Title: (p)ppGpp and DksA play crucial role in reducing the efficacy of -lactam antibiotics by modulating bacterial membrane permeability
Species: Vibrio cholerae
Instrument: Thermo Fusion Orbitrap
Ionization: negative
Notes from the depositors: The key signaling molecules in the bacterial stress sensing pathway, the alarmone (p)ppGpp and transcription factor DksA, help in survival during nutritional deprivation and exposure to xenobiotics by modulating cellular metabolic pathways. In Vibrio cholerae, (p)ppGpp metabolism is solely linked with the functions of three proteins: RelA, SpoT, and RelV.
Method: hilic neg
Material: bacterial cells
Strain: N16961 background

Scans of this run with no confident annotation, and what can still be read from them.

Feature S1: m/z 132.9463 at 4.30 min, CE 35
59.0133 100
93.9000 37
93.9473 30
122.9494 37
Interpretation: Likely inorganic or metal-containing ion.

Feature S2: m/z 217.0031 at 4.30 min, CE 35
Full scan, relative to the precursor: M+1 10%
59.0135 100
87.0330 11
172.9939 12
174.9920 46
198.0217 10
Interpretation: Losses from the precursor: C2H2O to 174.9920. Ranked ion formulas (unconfirmed): C4H11O6P2- (score 0.10, explains 63%).

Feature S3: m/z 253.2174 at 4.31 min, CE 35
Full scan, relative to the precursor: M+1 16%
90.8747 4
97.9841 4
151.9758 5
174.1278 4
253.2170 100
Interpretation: Ion formula probably C16H29O2-.

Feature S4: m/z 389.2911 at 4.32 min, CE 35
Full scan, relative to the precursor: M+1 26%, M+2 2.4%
59.0135 100 C2H3O2-
64.9748 2
81.1107 2
91.9890 2
92.9274 7
101.9242 2
108.9013 4
131.1011 2
191.0426 2
204.0524 8
231.1857 2
282.0840 6
382.2433 2
Interpretation: Ion formula probably C21H41O6-.

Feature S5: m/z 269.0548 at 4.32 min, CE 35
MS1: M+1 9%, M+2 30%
76.1063 18
78.8954 13
97.9860 16
110.8987 24
115.0510 19 C4H7N2O2-
125.0349 21 C5H5N2O2-
143.0458 100 C5H7N2O3-
Interpretation: C8H14ClN2O6-; most likely C8H14N2O6 as [M+Cl]-. No structure assigned. A better scan would help confirm this.
Possible structures for C8H14N2O6 [M+Cl]- (probability): O=CNCC(=O)NC1OC(CO)C(O)C1O 0.22 | O=CNCC(=O)NC1OCC(O)C(O)C1O (in silico) 0.09 | NC(=O)CN(C=O)C1OC(CO)C(O)C1O 0.05 | none of these 0.64

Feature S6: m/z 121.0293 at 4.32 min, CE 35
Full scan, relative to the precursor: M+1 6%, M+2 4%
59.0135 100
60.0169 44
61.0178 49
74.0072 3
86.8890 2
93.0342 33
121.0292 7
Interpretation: C7H5O2-; most likely C7H6O2 as [M-H]-. No structure assigned.

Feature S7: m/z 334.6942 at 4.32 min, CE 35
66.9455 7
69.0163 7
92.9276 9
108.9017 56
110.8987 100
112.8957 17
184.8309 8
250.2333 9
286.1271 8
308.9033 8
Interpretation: Likely inorganic or metal-containing ion.

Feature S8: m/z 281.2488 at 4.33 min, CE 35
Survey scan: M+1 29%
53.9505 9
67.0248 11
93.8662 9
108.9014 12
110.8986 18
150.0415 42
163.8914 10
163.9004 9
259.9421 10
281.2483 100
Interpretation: Ion formula probably C18H33O2-.

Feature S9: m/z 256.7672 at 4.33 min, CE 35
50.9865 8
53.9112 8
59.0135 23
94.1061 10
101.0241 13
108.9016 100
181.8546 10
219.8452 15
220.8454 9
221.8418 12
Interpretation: Likely inorganic or metal-containing ion. The spectrum may be mixed.

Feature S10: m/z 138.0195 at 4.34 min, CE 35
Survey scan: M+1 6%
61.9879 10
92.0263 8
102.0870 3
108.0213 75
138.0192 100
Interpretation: The ion is C6H4NO3-.

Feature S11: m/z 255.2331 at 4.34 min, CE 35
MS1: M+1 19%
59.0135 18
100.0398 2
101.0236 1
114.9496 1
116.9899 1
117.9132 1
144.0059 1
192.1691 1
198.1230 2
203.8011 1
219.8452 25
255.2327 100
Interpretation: C16H31O2-; most likely C16H32O2 as [M-H]-. No structure assigned.

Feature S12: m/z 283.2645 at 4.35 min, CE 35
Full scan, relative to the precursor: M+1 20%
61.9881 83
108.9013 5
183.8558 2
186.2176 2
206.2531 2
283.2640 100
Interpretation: Ion formula probably C18H35O2-.

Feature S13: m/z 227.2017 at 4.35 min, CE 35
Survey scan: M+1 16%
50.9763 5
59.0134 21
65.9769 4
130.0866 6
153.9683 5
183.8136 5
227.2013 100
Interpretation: The ion is C14H27O2-.

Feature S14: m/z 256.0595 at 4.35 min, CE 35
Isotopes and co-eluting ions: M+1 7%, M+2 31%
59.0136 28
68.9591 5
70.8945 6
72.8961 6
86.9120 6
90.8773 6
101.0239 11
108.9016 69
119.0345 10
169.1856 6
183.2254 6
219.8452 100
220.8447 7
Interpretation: The ion is C8H15ClNO6-. Another ion of the same compound would help confirm this.

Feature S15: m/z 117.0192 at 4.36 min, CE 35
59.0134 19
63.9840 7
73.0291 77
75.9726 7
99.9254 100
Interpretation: The ion is C4H5O4-. A better scan would help confirm this. The spectrum may be mixed.

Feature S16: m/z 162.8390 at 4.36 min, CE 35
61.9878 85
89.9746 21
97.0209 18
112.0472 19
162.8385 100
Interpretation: Likely inorganic or metal-containing ion.

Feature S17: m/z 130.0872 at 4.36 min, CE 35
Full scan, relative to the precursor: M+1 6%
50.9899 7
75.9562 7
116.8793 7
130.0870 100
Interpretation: Ion formula probably C6H12NO2-.

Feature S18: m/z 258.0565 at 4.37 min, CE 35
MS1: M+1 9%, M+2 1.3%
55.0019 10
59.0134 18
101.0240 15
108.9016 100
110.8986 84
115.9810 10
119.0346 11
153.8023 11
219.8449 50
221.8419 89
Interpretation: Likely inorganic or metal-containing ion.

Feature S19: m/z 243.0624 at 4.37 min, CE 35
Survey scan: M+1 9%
59.0135 100 C2H3O2-
66.9064 3
79.8771 2
92.9276 6
94.9246 5
103.9223 3
110.0242 5 C5H4NO2-
129.1678 2
140.0348 6 C6H6NO3-
153.0302 33 C6H5N2O3- (loss of C3H6O3)
167.1934 3
183.0408 3
184.1490 2
Interpretation: [M-H]- of C9H12N2O6; best candidate, uncertain: Pseudouridine, O=c1[nH]cc(C2OC(CO)C(O)C2O)c(=O)[nH]1.
Possible structures for C9H12N2O6 [M-H]- (probability): Pseudouridine, O=c1[nH]cc(C2OC(CO)C(O)C2O)c(=O)[nH]1 0.60 | O=c1cc(C2OC(CO)C(O)C2O)[nH]c(=O)[nH]1 0.04 | none of these 0.36

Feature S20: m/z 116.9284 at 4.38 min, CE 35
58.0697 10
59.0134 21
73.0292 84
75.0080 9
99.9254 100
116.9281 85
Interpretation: Unknown.

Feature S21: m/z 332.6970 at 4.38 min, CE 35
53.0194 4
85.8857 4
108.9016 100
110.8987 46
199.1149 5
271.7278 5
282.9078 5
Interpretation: Likely inorganic or metal-containing ion.

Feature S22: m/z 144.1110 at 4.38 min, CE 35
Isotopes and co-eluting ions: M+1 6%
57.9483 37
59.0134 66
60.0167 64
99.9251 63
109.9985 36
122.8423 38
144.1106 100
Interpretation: The ion is C8H15O2-. What was isolated is the M+1 isotope of that ion.

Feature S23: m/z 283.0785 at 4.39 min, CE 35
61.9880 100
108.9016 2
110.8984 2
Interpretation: Ion formula probably C8H15N2O9-. A better scan would help confirm this. The spectrum may be mixed.

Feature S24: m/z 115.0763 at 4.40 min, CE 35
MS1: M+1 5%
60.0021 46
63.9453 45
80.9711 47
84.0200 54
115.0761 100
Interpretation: The ion is C6H11O2-. A better scan would help confirm this. Some main peaks are unassigned, so the spectrum may be mixed.

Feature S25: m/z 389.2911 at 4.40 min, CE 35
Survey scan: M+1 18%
59.0135 100 C2H3O2-
75.8742 3
92.9274 8
108.9014 5
110.0506 2
134.9521 2
150.0416 4
179.1135 2
186.7934 2
204.0522 7
282.0842 9
336.0955 6
351.1991 3
354.1819 3
Interpretation: Ion formula probably C21H41O6-.

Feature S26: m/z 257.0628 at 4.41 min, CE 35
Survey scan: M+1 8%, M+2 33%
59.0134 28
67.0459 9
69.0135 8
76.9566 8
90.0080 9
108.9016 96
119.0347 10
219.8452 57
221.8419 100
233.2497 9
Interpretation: The ion is C8H15ClNO6-. What was isolated is the M+1 isotope of that ion.

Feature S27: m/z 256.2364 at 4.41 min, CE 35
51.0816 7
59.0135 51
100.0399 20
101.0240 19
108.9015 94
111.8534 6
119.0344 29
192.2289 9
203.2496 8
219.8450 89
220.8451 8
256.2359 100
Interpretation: Ion formula probably C16H31O2-. What was isolated is the M+1 isotope of that ion. The spectrum may be mixed.

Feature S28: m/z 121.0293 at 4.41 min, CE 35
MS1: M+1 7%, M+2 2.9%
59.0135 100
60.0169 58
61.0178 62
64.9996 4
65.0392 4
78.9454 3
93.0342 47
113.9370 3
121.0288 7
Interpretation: C7H5O2-; most likely C7H6O2 as [M-H]-. No structure assigned.

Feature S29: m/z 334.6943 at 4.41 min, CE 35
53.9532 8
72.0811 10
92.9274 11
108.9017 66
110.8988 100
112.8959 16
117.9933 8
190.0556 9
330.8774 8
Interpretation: Likely inorganic or metal-containing ion.
